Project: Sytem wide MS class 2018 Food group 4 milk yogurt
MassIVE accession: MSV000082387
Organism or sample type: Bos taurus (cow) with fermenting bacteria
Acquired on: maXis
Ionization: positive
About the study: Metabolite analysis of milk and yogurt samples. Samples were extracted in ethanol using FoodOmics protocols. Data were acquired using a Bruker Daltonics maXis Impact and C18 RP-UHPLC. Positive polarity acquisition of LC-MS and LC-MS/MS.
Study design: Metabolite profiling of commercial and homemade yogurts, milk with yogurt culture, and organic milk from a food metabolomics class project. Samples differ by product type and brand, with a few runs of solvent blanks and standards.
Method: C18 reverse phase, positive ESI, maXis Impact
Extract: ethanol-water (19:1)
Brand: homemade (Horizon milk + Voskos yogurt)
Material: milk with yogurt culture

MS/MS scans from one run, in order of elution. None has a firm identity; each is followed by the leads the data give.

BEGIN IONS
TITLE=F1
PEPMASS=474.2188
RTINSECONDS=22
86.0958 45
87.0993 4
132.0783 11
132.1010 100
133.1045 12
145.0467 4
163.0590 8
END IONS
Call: By mass alone: 132.1010 C6H14NO2+, 86.0958 C5H12N+. No confident formula. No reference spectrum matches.

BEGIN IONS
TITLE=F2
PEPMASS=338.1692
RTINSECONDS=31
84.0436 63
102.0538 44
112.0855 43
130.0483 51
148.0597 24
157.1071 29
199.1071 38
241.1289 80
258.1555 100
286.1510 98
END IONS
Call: By mass alone: 157.1071 C6H13N4O+, 130.0483 C5H8NO3+, 112.0855 C5H10N3+, 102.0538 C4H8NO2+, 84.0436 C4H6NO+. No confident formula. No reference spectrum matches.

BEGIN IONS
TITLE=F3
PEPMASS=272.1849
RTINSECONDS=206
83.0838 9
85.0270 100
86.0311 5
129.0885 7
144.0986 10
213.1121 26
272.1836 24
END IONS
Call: By mass alone: 85.0270 C4H5O2+. Formula candidates: C14H26NO4+ (score 0.21, explains 38%). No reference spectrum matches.

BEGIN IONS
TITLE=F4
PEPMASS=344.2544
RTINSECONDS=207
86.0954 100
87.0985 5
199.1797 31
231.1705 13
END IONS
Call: [M+H]+ of C17H33N3O4; a weak lead is Leu-Ile-Val, CCC(C)C(NC(=O)C(N)CC(C)C)C(=O)NC(C(=O)O)C(C)C or something close to it. Estimated probability 0.52.
Annotated peaks: 86.0954 C5H12N+; 199.1797 C11H23N2O+ loss of C6H11NO3; 231.1705 C14H21N3+•
Structure candidates for C17H33N3O4 [M+H]+, most likely first: Ile-Ile-Val, CCC(C)C(N)C(=O)NC(C(=O)NC(C(=O)O)C(C)C)C(C)CC, p=0.18; Leu-Ile-Val, CCC(C)C(NC(=O)C(N)CC(C)C)C(=O)NC(C(=O)O)C(C)C, p=0.07; Ile-Leu-Val, CCC(C)C(N)C(=O)NC(CC(C)C)C(=O)NC(C(=O)O)C(C)C, p=0.07; Leu-Leu-Val, CC(C)CC(N)C(=O)NC(CC(C)C)C(=O)NC(C(=O)O)C(C)C, p=0.05; none of these, p=0.63

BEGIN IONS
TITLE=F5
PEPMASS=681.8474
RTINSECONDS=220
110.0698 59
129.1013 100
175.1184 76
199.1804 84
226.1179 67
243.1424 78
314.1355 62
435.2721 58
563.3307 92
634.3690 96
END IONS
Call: By mass alone: 110.0698 C5H8N3+. No confident formula. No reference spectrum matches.

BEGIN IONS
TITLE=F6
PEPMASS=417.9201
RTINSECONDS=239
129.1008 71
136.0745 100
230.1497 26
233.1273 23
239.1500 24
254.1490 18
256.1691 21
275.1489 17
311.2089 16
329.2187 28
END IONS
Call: No confident formula. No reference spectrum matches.

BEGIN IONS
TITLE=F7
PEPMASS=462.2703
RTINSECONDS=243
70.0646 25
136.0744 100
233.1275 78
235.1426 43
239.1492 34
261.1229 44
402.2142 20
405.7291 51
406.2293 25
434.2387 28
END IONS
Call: By mass alone: 70.0646 C4H8N+. No confident formula. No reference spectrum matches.

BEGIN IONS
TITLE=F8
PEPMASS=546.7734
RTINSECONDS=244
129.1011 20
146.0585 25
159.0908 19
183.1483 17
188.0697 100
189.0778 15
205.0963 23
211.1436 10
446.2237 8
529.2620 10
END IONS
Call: By mass alone: 159.0908 C10H11N2+. No confident formula. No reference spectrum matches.

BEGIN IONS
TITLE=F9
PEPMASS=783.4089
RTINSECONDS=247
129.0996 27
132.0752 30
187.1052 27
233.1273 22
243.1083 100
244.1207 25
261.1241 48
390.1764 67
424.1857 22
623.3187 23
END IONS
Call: No confident formula. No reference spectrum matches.

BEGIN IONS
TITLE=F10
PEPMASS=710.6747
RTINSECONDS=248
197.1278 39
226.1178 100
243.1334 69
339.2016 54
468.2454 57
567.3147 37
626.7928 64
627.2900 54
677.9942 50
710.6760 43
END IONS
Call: No confident formula. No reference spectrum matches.

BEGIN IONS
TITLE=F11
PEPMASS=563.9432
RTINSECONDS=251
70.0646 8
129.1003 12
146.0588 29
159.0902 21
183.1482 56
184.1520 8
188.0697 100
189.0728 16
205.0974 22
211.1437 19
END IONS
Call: By mass alone: 159.0902 C10H11N2+, 70.0646 C4H8N+. No confident formula. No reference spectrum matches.

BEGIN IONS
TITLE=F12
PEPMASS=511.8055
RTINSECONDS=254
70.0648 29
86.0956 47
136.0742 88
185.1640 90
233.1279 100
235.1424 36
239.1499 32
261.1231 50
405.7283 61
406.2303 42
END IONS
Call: By mass alone: 86.0956 C5H12N+, 70.0648 C4H8N+. No confident formula. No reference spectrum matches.

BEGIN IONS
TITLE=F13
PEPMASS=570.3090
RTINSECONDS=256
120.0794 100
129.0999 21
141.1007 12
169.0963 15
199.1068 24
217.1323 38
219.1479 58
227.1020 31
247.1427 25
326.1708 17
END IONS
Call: By mass alone: 120.0794 C8H10N+. No confident formula. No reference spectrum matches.

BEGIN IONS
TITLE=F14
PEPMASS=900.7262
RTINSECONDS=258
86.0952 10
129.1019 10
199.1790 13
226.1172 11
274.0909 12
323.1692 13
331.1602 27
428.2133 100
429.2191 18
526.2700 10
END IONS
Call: By mass alone: 129.1019 C6H13N2O+, 86.0952 C5H12N+. No confident formula. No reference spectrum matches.

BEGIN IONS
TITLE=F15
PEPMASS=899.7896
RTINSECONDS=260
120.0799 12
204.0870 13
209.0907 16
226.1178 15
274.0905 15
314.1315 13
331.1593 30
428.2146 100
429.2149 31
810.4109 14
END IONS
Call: By mass alone: 120.0799 C8H10N+. No confident formula. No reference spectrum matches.

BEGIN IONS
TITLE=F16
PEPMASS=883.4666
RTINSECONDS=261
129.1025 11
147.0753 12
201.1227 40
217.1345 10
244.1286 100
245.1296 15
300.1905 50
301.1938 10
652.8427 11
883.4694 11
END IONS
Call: By mass alone: 147.0753 C5H11N2O3+. No confident formula. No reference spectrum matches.

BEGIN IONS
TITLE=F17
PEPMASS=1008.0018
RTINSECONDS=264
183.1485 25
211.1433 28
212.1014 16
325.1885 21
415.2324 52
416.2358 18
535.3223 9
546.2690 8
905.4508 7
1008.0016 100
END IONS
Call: No confident formula. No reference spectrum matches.

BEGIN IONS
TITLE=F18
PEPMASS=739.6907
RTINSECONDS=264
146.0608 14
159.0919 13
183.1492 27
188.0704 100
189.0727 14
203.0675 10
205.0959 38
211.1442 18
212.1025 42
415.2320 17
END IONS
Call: No confident formula. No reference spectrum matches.

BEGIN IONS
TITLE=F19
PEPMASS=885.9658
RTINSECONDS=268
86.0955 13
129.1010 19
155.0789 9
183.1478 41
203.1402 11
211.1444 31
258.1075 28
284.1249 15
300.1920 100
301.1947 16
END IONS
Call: By mass alone: 86.0955 C5H12N+. No confident formula. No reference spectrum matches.

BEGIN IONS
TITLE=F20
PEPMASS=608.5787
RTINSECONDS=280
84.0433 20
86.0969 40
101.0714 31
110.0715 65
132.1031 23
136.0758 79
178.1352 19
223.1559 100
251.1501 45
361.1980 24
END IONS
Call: By mass alone: 84.0433 C4H6NO+. No confident formula. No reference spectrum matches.

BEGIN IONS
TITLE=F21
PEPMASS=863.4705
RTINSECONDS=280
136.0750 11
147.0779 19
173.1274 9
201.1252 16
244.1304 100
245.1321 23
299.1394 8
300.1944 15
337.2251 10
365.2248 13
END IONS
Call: By mass alone: 136.0750 C8H10NO+. No confident formula. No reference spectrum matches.

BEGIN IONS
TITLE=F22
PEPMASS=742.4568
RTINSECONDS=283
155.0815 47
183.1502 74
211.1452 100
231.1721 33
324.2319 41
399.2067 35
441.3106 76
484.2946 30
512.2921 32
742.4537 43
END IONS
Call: No confident formula. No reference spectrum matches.

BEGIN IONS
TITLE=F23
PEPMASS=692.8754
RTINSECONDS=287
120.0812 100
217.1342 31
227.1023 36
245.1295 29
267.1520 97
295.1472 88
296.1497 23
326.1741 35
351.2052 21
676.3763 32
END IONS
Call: No confident formula. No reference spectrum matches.

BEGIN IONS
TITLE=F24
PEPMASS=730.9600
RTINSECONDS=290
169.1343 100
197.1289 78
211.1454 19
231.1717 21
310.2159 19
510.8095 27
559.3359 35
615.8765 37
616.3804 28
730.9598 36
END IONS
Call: No confident formula. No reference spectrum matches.

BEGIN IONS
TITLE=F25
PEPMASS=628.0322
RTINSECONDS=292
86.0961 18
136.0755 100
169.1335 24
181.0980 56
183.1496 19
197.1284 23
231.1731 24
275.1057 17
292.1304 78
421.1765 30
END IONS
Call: By mass alone: 136.0755 C8H10NO+, 86.0961 C5H12N+. No confident formula. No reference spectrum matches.

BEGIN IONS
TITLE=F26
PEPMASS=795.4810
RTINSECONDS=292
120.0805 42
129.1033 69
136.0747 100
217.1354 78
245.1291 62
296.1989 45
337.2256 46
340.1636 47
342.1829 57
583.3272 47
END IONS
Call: By mass alone: 120.0805 C8H10N+. No confident formula. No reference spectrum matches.

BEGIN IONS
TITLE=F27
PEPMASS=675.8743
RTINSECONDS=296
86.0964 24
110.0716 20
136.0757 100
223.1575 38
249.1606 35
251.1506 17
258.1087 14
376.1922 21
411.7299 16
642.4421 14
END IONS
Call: By mass alone: 86.0964 C5H12N+. No confident formula. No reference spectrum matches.

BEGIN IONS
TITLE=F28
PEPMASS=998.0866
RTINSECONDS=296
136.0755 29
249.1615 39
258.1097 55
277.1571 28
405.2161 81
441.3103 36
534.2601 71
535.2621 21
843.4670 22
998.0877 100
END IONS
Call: By mass alone: 136.0755 C8H10NO+. No confident formula. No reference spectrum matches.

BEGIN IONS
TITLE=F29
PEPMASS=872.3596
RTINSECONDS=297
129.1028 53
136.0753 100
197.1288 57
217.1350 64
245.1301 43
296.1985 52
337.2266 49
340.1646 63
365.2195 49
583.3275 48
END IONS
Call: By mass alone: 136.0753 C8H10NO+. No confident formula. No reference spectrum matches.

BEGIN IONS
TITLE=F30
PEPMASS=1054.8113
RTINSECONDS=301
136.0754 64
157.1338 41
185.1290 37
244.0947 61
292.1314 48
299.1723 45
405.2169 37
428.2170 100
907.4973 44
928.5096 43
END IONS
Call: By mass alone: 136.0754 C8H10NO+. No confident formula. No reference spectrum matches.

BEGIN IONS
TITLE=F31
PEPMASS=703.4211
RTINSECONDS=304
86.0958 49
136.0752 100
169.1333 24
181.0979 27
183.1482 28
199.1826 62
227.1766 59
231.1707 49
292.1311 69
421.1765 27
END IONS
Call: By mass alone: 169.1333 C9H17N2O+, 136.0752 C8H10NO+, 86.0958 C5H12N+. No confident formula. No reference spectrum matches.

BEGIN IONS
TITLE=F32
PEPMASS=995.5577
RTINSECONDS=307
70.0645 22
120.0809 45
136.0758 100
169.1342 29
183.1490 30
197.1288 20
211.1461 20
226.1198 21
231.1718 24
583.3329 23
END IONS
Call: By mass alone: 70.0645 C4H8N+. No confident formula. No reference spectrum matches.

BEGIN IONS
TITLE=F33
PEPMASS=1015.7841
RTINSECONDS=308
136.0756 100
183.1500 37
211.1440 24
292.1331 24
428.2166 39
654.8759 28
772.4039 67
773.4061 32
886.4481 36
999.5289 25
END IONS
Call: By mass alone: 136.0756 C8H10NO+. No confident formula. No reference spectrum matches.

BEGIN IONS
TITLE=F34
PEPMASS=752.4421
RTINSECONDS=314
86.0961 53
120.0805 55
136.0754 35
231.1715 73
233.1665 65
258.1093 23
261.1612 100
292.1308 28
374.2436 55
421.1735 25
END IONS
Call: By mass alone: 136.0754 C8H10NO+, 120.0805 C8H10N+, 86.0961 C5H12N+. No confident formula. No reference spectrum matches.
